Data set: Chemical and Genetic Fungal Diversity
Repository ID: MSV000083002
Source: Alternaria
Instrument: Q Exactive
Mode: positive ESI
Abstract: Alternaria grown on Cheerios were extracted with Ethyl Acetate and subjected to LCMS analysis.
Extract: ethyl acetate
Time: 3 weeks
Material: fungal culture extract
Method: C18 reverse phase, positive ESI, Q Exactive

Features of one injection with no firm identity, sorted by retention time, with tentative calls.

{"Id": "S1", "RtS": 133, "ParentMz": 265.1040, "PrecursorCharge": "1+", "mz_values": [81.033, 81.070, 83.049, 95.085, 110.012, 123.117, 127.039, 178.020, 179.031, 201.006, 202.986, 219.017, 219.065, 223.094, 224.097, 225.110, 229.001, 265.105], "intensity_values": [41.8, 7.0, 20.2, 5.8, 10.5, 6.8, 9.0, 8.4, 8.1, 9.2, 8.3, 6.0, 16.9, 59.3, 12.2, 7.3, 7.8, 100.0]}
Losses from the precursor: C2H2O to 223.094. Best ion formula, uncertain: C12H18NaO5+. This ion alone may not settle the call.

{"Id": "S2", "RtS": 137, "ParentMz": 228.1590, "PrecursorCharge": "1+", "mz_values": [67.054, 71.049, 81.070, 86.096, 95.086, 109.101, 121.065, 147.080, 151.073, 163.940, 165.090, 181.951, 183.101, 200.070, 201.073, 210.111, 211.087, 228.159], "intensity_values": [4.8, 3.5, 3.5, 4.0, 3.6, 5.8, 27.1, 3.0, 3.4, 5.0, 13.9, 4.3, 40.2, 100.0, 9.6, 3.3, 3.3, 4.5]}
Losses from the precursor: C2H7N to 183.101. Ion C12H22NO3+, likely [M+NH4]+ of C12H18O3; structure open.

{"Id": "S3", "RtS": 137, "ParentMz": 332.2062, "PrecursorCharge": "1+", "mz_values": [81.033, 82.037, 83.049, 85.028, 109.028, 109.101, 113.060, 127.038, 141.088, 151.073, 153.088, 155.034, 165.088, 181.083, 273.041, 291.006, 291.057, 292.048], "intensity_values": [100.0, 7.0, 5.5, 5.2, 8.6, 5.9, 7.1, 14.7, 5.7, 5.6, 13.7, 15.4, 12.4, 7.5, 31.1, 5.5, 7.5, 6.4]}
Ion C16H30NO6+, likely [M+NH4]+ of C16H26O6; structure open. This scan alone may not settle the call.

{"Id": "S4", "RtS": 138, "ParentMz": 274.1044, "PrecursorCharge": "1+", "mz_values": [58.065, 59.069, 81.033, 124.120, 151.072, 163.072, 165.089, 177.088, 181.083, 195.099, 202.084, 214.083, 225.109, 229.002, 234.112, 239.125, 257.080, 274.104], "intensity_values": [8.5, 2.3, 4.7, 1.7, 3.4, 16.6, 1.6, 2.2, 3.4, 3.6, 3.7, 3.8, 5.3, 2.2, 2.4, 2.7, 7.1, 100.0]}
Losses from the precursor: C2H4O2 to 214.083. Ion C13H17NNaO4+, likely [M+Na]+ of C13H17NO4; structure open.

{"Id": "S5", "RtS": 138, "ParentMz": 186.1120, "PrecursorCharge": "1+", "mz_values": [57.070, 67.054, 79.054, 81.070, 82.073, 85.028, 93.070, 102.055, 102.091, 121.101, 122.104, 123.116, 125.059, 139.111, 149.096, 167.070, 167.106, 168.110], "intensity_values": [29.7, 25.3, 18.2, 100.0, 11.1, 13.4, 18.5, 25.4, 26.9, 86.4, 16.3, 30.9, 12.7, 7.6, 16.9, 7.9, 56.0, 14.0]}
Losses from the precursor: C5H7NO3 to 57.070. Ion C9H16NO3+, likely [M+H]+ of C9H15NO3; structure open. This scan alone may not settle the call.
Candidates for C9H15NO3 [M+H]+, with the chance of each: CC(=O)CC(=O)NC(=O)CC(C)C (in silico), p=0.06; 2-methyl-N-(3-oxobutanoyl)butanamide, CCC(C)C(=O)NC(=O)CC(C)=O, p=0.05; N-(3-oxobutanoyl)pentanamide, CCCCC(=O)NC(=O)CC(C)=O, p=0.04; not listed, p=0.85

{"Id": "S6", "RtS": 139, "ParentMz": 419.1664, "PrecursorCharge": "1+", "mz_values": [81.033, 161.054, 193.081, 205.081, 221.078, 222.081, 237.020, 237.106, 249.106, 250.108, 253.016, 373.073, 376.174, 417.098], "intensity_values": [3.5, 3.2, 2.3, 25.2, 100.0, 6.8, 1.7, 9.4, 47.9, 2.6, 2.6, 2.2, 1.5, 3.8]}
Best ion formula, uncertain: C20H28NaO8+.

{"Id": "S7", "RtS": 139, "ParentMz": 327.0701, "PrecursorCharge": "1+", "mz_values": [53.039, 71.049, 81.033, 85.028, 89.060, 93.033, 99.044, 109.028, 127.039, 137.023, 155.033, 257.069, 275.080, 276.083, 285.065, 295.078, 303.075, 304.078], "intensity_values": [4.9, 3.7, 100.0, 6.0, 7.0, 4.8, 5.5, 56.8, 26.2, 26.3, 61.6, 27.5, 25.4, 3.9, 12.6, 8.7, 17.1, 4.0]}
Best ion formula, uncertain: C14H15O9+.

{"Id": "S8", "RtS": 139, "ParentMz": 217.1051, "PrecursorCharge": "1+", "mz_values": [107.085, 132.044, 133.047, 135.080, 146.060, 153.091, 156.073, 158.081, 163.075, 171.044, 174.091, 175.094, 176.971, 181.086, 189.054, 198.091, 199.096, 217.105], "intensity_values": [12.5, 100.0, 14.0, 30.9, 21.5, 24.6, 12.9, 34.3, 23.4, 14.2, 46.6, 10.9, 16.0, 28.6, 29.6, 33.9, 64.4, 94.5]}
Best ion formula, uncertain: C13H14NO2+. What was isolated is the M+1 isotope of that ion.
